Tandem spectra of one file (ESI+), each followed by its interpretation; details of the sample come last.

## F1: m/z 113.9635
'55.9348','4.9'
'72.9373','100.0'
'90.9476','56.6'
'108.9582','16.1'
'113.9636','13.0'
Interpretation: Probably not a sample metabolite as such: iron adduct ion, FeC2H4NO+. (p = 0.97). Retention time: 9.8 min.

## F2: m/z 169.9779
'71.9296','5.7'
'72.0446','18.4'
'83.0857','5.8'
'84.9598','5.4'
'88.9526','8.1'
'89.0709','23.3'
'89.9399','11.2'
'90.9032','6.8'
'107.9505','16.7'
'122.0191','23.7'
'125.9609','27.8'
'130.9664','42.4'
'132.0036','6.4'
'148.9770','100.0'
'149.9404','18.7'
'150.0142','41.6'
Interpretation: Reads as inorganic or metal-containing ion. (p = 0.80). Retention time: 9.8 min.

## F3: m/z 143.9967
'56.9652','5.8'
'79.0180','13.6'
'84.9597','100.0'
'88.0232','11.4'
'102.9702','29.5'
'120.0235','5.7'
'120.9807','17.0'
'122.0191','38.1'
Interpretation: Reads as inorganic or metal-containing ion. (p = 0.80). Retention time: 9.9 min.

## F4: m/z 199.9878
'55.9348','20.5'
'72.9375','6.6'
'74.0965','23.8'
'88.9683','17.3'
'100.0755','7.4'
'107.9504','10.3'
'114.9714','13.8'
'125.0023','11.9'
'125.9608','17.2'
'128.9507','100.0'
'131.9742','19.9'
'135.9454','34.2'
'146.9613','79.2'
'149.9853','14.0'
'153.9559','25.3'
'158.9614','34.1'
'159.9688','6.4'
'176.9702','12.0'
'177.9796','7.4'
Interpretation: Reads as inorganic or metal-containing ion. (p = 0.80). Retention time: 10.0 min.

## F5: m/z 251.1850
'55.0719','4.5'
'59.0496','100.0' (C3H7O+)
'84.9596','5.3'
'117.0910','6.6' (C6H13O2+)
'193.0831','7.2'
'219.8762','23.0'
'228.9134','7.6'
Interpretation: [M+H]+ of C12H26O5; a weak lead is Tetrapropylene glycol, CC(O)COC(C)COC(C)COC(C)CO or something close to it. Likely class: Organooxygen compounds. (p = 0.51). Retention time: 10.0 min.
Candidates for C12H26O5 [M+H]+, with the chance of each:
- 36% Tetrapropylene glycol, CC(O)COC(C)COC(C)COC(C)CO
- 4% CC(O)COC(C)COCC(C)OCC(C)O
- 60% none of these

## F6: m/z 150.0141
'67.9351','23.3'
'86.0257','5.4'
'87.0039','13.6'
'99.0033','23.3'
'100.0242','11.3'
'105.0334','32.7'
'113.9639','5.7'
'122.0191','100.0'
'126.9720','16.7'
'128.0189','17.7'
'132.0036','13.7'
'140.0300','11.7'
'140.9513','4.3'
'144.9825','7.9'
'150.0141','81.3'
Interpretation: Probably not a sample metabolite as such: magnesium adduct ion, MgC4H7O3Na+. (p = 0.51). Retention time: 10.0 min.

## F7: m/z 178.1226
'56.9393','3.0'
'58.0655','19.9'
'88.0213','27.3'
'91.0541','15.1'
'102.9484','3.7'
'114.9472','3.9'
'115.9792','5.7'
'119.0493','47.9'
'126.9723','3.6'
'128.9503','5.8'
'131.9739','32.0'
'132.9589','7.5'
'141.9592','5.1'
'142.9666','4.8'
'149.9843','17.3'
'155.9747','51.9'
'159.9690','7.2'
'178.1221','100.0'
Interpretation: Composition C11H16NO+; not identified further. Retention time: 10.1 min.

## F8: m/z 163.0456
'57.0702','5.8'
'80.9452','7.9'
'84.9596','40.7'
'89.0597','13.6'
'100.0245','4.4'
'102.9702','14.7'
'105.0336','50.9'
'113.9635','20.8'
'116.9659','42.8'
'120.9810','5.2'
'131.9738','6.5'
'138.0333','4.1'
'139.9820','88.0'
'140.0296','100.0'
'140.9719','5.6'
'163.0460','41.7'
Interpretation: No annotation. Retention time: 10.1 min.

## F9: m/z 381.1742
'55.0138','4.1'
'75.0441','7.2' (C3H7O2+)
'81.0332','5.3' (C5H5O+)
'85.0285','20.8' (C4H5O2+)
'95.0490','27.1' (C6H7O+)
'99.0440','38.2' (C5H7O2+)
'109.0281','8.6' (C6H5O2+)
'125.0595','9.2' (C7H9O2+)
'127.0388','4.8' (C6H7O3+)
'141.0547','9.6' (C7H9O3+)
'155.0703','100.0' (C8H11O3+)
'270.2781','5.1'
Interpretation: Composition C16H29O10+; not identified further. This scan alone may not settle the call. (p = 0.92). Retention time: 10.1 min.
Candidates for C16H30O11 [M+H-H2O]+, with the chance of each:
- 25% COCC1OC(OC2C(COC)OC(O)C(OC)C2O)C(OC)C(O)C1O
- 10% COCC1OC(OC2C(COC)OC(O)C(O)C2OC)C(O)C(OC)C1O
- 65% none of these

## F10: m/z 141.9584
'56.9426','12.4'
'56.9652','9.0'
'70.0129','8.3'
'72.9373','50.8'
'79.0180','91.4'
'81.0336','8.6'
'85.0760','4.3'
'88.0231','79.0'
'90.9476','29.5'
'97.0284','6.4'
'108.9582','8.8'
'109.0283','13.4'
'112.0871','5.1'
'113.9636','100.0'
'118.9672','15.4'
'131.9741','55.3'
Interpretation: Reads as inorganic or metal-containing ion. (p = 0.80). Retention time: 10.1 min.

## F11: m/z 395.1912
'59.8870','4.4'
'75.0443','5.5' (C3H7O2+)
'83.0645','4.1'
'95.0492','25.0' (C6H7O+)
'99.0441','36.5' (C5H7O2+)
'125.0592','16.4' (C7H9O2+)
'127.0755','5.9' (C7H11O2+)
'132.1727','4.7'
'141.0542','8.0' (C7H9O3+)
'155.0701','100.0' (C8H11O3+)
'156.0733','7.9'
'173.0807','6.4' (C8H13O4+)
'234.0340','4.5'
'285.9992','5.7'
Interpretation: Ion C17H31O10+, likely [M+H]+ of C17H30O10; structure open. (p = 0.78). Retention time: 10.1 min.
Candidates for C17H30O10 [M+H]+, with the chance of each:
- 10% COCC1OC(OC2C3COC(O3)C(OC)C2OC)C(OC)C(OC)C1O (in silico)
- 3% COCC1OC(OC2C3COC(O3)C(O)C2OC)C(OC)C(OC)C1OC (in silico)
- 3% COCC1OC(OC2C=C(OC)C(O)OC2CO)C(OC)C(OC)C1OC
- 3% COCC1OC(OC2C3COC(O3)C(OC)C2OC)C(O)C(OC)C1OC (in silico)
- 81% none of these

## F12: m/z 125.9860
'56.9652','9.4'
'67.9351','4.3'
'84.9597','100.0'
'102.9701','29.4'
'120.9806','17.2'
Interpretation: Probably not a sample metabolite as such: calcium adduct ion, CaC3H4NO2+. (p = 0.65). Retention time: 10.2 min.

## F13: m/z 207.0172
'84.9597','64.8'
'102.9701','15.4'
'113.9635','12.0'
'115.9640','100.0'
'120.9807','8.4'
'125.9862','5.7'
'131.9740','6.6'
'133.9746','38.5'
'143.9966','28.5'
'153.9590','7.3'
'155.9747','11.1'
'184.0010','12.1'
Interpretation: Reads as inorganic or metal-containing ion. (p = 0.80). Retention time: 10.2 min.

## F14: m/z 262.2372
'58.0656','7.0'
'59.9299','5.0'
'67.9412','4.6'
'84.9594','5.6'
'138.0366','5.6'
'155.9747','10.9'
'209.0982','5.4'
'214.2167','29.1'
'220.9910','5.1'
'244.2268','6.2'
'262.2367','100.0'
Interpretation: Losses from the precursor: H2O to 244.2268. Retention time: 10.2 min.

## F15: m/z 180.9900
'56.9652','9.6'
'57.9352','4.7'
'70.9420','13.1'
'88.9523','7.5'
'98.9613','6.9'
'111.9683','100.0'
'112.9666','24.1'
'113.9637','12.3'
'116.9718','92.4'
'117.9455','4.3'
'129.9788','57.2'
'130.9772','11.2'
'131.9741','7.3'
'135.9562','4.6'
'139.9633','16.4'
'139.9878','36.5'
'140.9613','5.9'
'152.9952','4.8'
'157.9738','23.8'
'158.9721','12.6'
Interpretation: Reads as inorganic or metal-containing ion. (p = 0.80). Retention time: 10.3 min.

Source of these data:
Instrument: Q Exactive
This injection: method: C18 reversed-phase, positive mode, Q Exactive; run type: blank
Project: SEED - - part 1 Jan 2018
Tags: SEED, Human
Repository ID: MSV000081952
